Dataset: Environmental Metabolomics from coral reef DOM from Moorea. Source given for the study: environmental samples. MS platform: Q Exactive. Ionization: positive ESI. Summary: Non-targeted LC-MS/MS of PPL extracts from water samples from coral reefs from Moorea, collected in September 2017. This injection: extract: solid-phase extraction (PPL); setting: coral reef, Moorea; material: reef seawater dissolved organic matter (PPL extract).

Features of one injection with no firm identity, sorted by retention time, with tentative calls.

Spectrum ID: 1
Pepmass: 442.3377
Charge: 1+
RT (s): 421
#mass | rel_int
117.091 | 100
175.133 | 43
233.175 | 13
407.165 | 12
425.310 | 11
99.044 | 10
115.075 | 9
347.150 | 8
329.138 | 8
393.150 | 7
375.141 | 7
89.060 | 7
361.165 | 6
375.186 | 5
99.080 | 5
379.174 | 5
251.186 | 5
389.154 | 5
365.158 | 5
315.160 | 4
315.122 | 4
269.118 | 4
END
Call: [M+NH4]+ of C21H44O8; best candidate, uncertain: PPG (7), CC(O)COC(C)COC(C)COC(C)COC(C)COC(C)COC(C)CO. Class: Organooxygen compounds. Confidence 0.69.
Chance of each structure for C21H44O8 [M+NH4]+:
PPG (7), CC(O)COC(C)COC(C)COC(C)COC(C)COC(C)COC(C)CO 69%
CC(O)COCC(C)OCC(C)OCC(C)OCC(C)OCC(C)OCC(C)O 4%
none of these 27%
Peaks:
89.060: C4H9O2+
99.044: C5H7O2+
99.080: C6H11O+
115.075: C6H11O2+
117.091: C6H13O2+
175.133: C9H19O3+
233.175: C12H25O4+
251.186: C12H27O5+ (C9H21NO3 lost)
425.310: C21H45O8+ (NH3 lost)

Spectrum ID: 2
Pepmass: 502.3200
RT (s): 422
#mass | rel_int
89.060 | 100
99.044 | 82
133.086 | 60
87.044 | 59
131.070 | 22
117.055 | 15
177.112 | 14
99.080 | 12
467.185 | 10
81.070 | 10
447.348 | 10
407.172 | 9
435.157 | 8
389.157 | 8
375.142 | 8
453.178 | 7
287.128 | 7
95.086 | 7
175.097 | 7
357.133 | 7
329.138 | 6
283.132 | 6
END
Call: Formula candidates: C26H48NO6S+ 0.68. If C26H48NO6S+: peaks explained: 175.097 C8H15O4+, 131.070 C6H11O3+, 117.055 C5H9O3+, 99.080 C6H11O+, 99.044 C5H7O2+, 95.086 C7H11+, 87.044 C4H7O2+, 81.070 C6H9+. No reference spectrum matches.

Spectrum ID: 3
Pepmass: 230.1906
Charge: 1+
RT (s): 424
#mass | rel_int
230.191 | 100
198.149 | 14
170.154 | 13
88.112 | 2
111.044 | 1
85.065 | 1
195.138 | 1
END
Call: No confident formula. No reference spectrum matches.

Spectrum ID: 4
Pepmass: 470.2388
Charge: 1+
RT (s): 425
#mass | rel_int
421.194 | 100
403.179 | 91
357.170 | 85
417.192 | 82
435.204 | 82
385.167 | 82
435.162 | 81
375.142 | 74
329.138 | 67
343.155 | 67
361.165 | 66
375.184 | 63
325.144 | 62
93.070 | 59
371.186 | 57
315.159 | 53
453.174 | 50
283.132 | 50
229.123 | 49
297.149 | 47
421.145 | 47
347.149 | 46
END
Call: Ion C23H36NO9+, likely [M+NH4]+ of C23H32O9; structure open. Confidence 0.93.
Peaks:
93.070: C7H9+
229.123: C15H17O2+
325.144: C20H21O4+ (C3H15NO5 lost)
343.155: C20H23O5+ (C3H13NO4 lost)
357.170: C21H25O5+ (C2H11NO4 lost)
361.165: C20H25O6+ (C3H11NO3 lost)
371.186: C22H27O5+ (CH9NO4 lost)
417.192: C23H29O7+ (2 H2O + NH3 lost)

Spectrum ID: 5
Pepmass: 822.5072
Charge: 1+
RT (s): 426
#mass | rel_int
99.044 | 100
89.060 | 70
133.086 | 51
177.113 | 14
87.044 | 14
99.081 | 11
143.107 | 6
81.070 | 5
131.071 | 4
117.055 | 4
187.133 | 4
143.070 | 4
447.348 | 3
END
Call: Ion C37H76NO18+, likely [M+NH4]+ of C37H72O18; structure open. Confidence 0.90.
Peaks:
81.070: C6H9+
87.044: C4H7O2+
89.060: C4H9O2+
99.044: C5H7O2+
99.081: C6H11O+
131.071: C6H11O3+
133.086: C6H13O3+
143.107: C8H15O2+
177.113: C8H17O4+

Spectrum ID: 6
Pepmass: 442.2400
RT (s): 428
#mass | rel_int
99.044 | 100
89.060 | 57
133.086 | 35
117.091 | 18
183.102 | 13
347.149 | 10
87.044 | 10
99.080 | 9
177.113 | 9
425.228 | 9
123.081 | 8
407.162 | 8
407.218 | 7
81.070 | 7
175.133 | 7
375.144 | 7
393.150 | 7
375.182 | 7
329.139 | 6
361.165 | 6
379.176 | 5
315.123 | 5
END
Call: Low-mass fragments fit 133.086 C6H13O3+, 123.081 C8H11O+, 117.091 C6H13O2+, 99.080 C6H11O+, 99.044 C5H7O2+, 89.060 C4H9O2+, 87.044 C4H7O2+, 81.070 C6H9+. No confident formula. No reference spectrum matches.

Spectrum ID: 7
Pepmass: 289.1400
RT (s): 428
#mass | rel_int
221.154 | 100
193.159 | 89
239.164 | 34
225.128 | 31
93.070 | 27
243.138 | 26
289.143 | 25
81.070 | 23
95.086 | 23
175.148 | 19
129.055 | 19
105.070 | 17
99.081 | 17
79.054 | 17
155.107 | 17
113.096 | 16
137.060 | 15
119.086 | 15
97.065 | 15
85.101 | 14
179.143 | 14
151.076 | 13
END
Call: Low-mass fragments fit 155.107 C9H15O2+, 151.076 C9H11O2+, 137.060 C8H9O2+, 129.055 C6H9O3+, 119.086 C9H11+, 113.096 C7H13O+, 105.070 C8H9+, 99.081 C6H11O+, 97.065 C6H9O+, 95.086 C7H11+, 93.070 C7H9+, 85.101 C6H13+, 81.070 C6H9+, 79.054 C6H7+. No confident formula. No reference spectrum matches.

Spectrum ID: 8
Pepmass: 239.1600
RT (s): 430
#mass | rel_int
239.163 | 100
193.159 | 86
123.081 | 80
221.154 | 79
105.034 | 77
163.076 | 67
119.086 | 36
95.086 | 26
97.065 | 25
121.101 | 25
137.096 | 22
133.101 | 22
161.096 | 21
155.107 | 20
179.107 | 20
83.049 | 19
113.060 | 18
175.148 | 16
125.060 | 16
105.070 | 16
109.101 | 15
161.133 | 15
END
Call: No confident formula. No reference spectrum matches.
